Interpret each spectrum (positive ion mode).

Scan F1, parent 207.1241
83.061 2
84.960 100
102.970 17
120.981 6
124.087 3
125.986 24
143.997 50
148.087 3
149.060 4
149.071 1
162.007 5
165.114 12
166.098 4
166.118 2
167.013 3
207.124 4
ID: Best ion formula, uncertain: C10H15N4O+. The call may need more than this one scan. Much of the strong signal is not assigned to this ion. It comes off at 211 s.

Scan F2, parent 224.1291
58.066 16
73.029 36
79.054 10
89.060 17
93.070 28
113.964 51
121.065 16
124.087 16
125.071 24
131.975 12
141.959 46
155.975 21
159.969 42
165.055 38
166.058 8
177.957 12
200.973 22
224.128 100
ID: Best ion formula, uncertain: C12H18NO3+. It comes off at 230 s.

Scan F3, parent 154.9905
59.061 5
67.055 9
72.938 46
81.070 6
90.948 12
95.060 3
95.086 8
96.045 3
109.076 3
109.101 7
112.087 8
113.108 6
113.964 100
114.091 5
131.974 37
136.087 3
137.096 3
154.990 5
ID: Reads as iron adduct ion (FeC4H7N2O+). Estimated probability 0.96. It comes off at 226 s.

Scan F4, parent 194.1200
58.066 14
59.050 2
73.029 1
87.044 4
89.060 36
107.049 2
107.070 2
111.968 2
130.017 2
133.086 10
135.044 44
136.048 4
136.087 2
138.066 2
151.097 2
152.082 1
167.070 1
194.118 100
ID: C11H16NO2+; most likely C11H15NO2 as [M+H]+. No structure assigned. Estimated probability 0.80. It comes off at 213 s.
Peaks: 194.118: precursor | 135.044: C8H7O2+ (loss of C3H9N) | 107.049: C7H7O+ (loss of C4H9NO) | 87.044: C4H7O2+ | 58.066: C3H8N+
Chance of each structure for C11H15NO2 [M+H]+: 0.20 Butyl 4-aminobenzoate, CCCCOC(=O)c1ccc(N)cc1 | 0.04 pentyl pyridine-4-carboxylate, CCCCCOC(=O)c1ccncc1 | 0.76 other

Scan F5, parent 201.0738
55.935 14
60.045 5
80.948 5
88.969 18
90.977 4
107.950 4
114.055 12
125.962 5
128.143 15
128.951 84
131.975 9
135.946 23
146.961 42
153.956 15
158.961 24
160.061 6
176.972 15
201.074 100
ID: Reads as inorganic or metal-containing ion. Estimated probability 0.80. It comes off at 228 s.

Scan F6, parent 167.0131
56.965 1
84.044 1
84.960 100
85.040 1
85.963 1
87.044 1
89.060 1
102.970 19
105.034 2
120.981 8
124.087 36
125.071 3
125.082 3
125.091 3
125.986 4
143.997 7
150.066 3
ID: Reads as calcium adduct ion (CaC5H7N2O2+). Estimated probability 0.89. It comes off at 223 s.

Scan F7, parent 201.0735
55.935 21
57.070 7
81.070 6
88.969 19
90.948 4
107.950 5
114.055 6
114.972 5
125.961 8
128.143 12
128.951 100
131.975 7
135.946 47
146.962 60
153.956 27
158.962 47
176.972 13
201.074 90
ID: Reads as inorganic or metal-containing ion. Estimated probability 0.80. It comes off at 207 s.

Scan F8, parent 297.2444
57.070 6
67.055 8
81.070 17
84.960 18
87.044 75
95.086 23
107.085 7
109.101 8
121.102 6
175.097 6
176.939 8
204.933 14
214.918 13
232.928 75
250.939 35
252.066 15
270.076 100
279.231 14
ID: Composition C18H33O3+; not identified further. This scan alone may not settle the call. Much of the strong signal is not assigned to this ion. It comes off at 209 s.

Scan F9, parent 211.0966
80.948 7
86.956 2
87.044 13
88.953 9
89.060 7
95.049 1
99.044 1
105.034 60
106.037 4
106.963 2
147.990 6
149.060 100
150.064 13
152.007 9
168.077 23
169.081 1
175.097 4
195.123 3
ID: Tentatively 2-(2-Hydroxyethoxy)ethyl benzoate, O=C(OCCOCCO)c1ccccc1 (C11H14O4, [M+H]+). Estimated probability 0.57. It comes off at 210 s.
Peaks: 149.060: C9H9O2+ (loss of C2H6O2) | 105.034: C7H5O+ | 89.060: C4H9O2+ | 87.044: C4H7O2+
Chance of each structure for C11H14O4 [M+H]+: 0.57 2-(2-Hydroxyethoxy)ethyl benzoate, O=C(OCCOCCO)c1ccccc1 | 0.43 other

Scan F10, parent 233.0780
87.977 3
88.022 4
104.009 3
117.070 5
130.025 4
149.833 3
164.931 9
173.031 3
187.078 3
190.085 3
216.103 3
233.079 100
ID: Best ion formula, uncertain: C11H14NaO4+. This scan alone may not settle the call. It comes off at 221 s.

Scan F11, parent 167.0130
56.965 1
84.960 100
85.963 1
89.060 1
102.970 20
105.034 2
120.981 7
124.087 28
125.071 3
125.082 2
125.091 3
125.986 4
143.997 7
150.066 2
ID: Reads as calcium adduct ion (CaC5H7N2O2+). Estimated probability 0.89. It comes off at 211 s.

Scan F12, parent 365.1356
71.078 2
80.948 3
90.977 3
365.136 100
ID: Best ion formula, uncertain: C20H22NaO5+. This scan alone may not settle the call. It comes off at 204 s.

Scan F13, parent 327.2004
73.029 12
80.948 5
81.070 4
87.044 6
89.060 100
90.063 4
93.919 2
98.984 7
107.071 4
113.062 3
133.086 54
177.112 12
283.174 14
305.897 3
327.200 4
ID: Tentatively heptaethylene glycol, OCCOCCOCCOCCOCCOCCOCCO (C14H30O8, [M+H]+). Estimated probability 0.58. It comes off at 221 s.
Peaks: 327.200: precursor | 283.174: C12H27O7+ (loss of C2H4O) | 177.112: C8H17O4+ | 133.086: C6H13O3+ | 89.060: C4H9O2+ | 87.044: C4H7O2+ | 73.029: C3H5O2+
Chance of each structure for C14H30O8 [M+H]+: 0.58 heptaethylene glycol, OCCOCCOCCOCCOCCOCCOCCO | 0.42 other

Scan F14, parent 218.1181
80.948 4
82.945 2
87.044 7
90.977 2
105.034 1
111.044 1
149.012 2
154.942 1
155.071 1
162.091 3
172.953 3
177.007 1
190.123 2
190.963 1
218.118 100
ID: Losses from the precursor: CO to 190.123. Small ions: 87.044 C4H7O2+. It comes off at 230 s.

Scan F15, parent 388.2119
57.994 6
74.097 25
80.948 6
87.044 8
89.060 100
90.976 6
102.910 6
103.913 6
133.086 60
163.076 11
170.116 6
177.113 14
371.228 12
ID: Best ion formula, uncertain: C22H30NO5+. Estimated probability 0.64. It comes off at 205 s.
Peaks: 163.076: C10H11O2+ | 87.044: C4H7O2+ | 74.097: C4H12N+

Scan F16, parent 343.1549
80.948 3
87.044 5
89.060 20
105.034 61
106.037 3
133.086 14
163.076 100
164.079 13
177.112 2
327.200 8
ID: Tentatively Di(propylene glycol) dibenzoate, CC(COCC(C)OC(=O)c1ccccc1)OC(=O)c1ccccc1 (C20H22O5, [M+H]+). Estimated probability 0.60. It comes off at 227 s.
Peaks: 163.076: C10H11O2+ | 105.034: C7H5O+ | 87.044: C4H7O2+
Chance of each structure for C20H22O5 [M+H]+: 0.60 Di(propylene glycol) dibenzoate, CC(COCC(C)OC(=O)c1ccccc1)OC(=O)c1ccccc1 | 0.11 2-(2-benzoyloxypropoxy)propyl benzoate, CC(COC(=O)c1ccccc1)OCC(C)OC(=O)c1ccccc1 | 0.10 3-(3-benzoyloxypropoxy)propyl benzoate, O=C(OCCCOCCCOC(=O)c1ccccc1)c1ccccc1 | 0.09 2-(1-benzoyloxypropan-2-yloxy)propyl benzoate, CC(COC(=O)c1ccccc1)OC(C)COC(=O)c1ccccc1 | 0.10 other

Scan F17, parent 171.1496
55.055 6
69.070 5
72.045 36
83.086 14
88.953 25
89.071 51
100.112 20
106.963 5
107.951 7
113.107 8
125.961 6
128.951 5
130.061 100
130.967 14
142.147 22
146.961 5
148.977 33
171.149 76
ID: C9H19N2O+; most likely C9H18N2O as [M+H]+. No structure assigned. It comes off at 205 s.

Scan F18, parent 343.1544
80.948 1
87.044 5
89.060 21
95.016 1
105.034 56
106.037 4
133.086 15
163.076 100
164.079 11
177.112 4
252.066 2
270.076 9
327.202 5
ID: Tentatively Di(propylene glycol) dibenzoate, CC(COCC(C)OC(=O)c1ccccc1)OC(=O)c1ccccc1 (C20H22O5, [M+H]+). Likely class: Benzene and substituted derivatives. Estimated probability 0.59. It comes off at 208 s.
Peaks: 163.076: C10H11O2+ | 105.034: C7H5O+ | 87.044: C4H7O2+
Chance of each structure for C20H22O5 [M+H]+: 0.59 Di(propylene glycol) dibenzoate, CC(COCC(C)OC(=O)c1ccccc1)OC(=O)c1ccccc1 | 0.11 2-(2-benzoyloxypropoxy)propyl benzoate, CC(COC(=O)c1ccccc1)OCC(C)OC(=O)c1ccccc1 | 0.10 3-(3-benzoyloxypropoxy)propyl benzoate, O=C(OCCCOCCCOC(=O)c1ccccc1)c1ccccc1 | 0.09 2-(1-benzoyloxypropan-2-yloxy)propyl benzoate, CC(COC(=O)c1ccccc1)OC(C)COC(=O)c1ccccc1 | 0.11 other

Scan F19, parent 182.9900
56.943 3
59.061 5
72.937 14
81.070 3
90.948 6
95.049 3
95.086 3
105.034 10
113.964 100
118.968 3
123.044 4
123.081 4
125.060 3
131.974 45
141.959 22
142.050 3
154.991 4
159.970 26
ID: Reads as inorganic or metal-containing ion. Estimated probability 0.80. It comes off at 224 s.

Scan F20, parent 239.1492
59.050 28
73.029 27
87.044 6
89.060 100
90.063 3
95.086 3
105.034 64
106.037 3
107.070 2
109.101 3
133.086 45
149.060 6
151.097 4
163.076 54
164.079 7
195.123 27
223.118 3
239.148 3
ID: [M+H]+ of C10H22O6; probably pentaethylene glycol, OCCOCCOCCOCCOCCO or a near isomer. Estimated probability 0.73. It comes off at 204 s.
Peaks: 239.148: precursor | 195.123: C8H19O5+ (loss of C2H4O) | 133.086: C6H13O3+ | 105.034: C7H5O+ | 89.060: C4H9O2+ | 87.044: C4H7O2+ | 73.029: C3H5O2+ | 59.050: C3H7O+
Chance of each structure for C10H22O6 [M+H]+: 0.45 pentaethylene glycol, OCCOCCOCCOCCOCCO | 0.55 other

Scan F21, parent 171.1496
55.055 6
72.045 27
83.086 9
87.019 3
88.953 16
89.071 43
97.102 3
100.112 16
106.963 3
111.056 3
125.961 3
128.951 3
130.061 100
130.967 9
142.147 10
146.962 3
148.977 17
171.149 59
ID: C9H19N2O+; most likely C9H18N2O as [M+H]+. No structure assigned. It comes off at 223 s.

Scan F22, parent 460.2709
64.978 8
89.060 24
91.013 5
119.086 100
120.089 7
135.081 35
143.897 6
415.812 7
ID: Small ions: 119.086 C9H11+, 89.060 C4H9O2+. Possible markers: 89.060 (polyethylene glycol unit). It comes off at 213 s.

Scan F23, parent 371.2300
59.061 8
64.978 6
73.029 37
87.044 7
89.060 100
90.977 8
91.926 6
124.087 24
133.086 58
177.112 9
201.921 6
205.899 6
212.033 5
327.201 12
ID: Tentatively Octaethylene glycol, OCCOCCOCCOCCOCCOCCOCCOCCO (C16H34O9, [M+H]+). Estimated probability 0.64. It comes off at 227 s.
Peaks: 327.201: C14H31O8+ (loss of C2H4O) | 177.112: C8H17O4+ | 133.086: C6H13O3+ | 89.060: C4H9O2+ | 87.044: C4H7O2+ | 73.029: C3H5O2+
Chance of each structure for C16H34O9 [M+H]+: 0.64 Octaethylene glycol, OCCOCCOCCOCCOCCOCCOCCOCCO | 0.36 other

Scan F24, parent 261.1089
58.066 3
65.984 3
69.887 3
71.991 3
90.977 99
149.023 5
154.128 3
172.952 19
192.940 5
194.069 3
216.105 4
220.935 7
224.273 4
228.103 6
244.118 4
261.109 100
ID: Best ion formula, uncertain: C13H18NaO4+. This scan alone may not settle the call. It comes off at 206 s.

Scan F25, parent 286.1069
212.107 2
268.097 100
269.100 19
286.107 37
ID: [M+H]+ of C16H15NO4, probably Coumarin 343, O=C(O)c1cc2cc3c4c(c2oc1=O)CCCN4CCC3. Likely class: Coumarins and derivatives. Estimated probability 0.82. It comes off at 215 s.
Peaks: 286.107: precursor | 268.097: C16H14NO3+ (loss of H2O)
Chance of each structure for C16H15NO4 [M+H]+: 0.82 Coumarin 343, O=C(O)c1cc2cc3c4c(c2oc1=O)CCCN4CCC3 | 0.18 other

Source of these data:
Source: Homo sapiens
Acquired on: Q Exactive
Run type: standard
Method: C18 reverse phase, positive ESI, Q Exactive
Extract: ethanol-water (9:1)
